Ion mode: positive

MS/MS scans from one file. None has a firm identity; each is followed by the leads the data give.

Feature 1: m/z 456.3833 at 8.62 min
81.0699  25 "C6H9+"
95.0855  31 "C7H11+"
107.0854  22 "C8H11+"
109.1012  28 "C8H13+"
125.0961  28 "C8H13O+"
228.2324  37 "C14H30NO+"
421.3467  27 "C30H45O+"
438.4304  100
439.3575  51 "C30H47O2+"
Call: Tentative composition C30H50NO2+. Confidence 0.70.

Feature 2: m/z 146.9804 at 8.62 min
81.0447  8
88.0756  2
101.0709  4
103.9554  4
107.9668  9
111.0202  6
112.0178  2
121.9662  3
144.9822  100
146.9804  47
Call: Likely inorganic or metal-containing ion. Confidence 0.80.

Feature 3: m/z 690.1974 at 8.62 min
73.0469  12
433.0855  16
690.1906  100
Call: Likely siloxane background ion. This scan alone may not settle the call. Confidence 0.93.

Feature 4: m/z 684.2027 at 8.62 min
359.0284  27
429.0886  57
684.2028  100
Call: Likely siloxane background ion. This scan alone may not settle the call. Confidence 0.93.

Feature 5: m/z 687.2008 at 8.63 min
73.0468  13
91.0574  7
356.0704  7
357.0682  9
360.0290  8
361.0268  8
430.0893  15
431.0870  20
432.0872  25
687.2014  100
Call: Likely siloxane background ion. This scan alone may not settle the call. Confidence 0.93.

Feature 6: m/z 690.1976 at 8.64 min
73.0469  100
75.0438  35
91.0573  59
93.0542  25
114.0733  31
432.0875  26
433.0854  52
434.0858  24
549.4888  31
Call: Likely siloxane background ion. Confidence 0.95.

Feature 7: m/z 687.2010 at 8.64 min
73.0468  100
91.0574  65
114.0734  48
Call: Likely siloxane background ion. Confidence 0.95.

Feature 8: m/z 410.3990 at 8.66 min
62.0601  60 "C2H8NO+"
392.3889  5 "C26H50NO+"
393.3727  4 "C26H49O2+"
410.3993  100 "precursor"
Call: Likely formula C26H51NO2 ([M+H]+, ion C26H52NO2+). Likely class: Organonitrogen compounds. Confidence 0.79.

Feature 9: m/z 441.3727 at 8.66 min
109.1012  30 "C8H13+"
423.3617  33 "C30H47O+"
441.3724  100 "precursor"
Call: Likely formula C30H48O2 ([M+H]+, ion C30H49O2+). Confidence 0.73.

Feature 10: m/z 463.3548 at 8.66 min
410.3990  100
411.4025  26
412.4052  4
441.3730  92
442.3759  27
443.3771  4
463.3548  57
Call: Ion formula C30H48NaO2+; adduct and structure open. This ion alone may not settle the call. Much of the strong signal is not assigned to this ion.

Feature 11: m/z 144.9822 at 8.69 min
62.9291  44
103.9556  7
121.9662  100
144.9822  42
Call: Likely inorganic or metal-containing ion. Confidence 0.80.

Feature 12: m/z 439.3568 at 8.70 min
109.1013  31 "C8H13+"
421.3462  33 "C30H45O+"
439.3568  100 "precursor"
Call: Ion formula C30H47O2+; adduct and structure open. This scan alone may not settle the call. Confidence 0.98.

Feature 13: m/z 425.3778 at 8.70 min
81.0699  58 "C6H9+"
95.0855  59 "C7H11+"
425.3774  100 "precursor"
Call: Ion formula C30H49O+; adduct and structure open. Confidence 0.97.

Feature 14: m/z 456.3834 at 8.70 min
95.0857  97 "C7H11+"
109.1011  93 "C8H13+"
421.3472  100 "C30H45O+"
Call: Ion formula C30H50NO2+; adduct and structure open. Confidence 0.98.

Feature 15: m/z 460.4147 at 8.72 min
81.0699  100 "C6H9+"
95.0855  81 "C7H11+"
Call: Ion formula C30H54NO2+; adduct and structure open. Confidence 0.96.
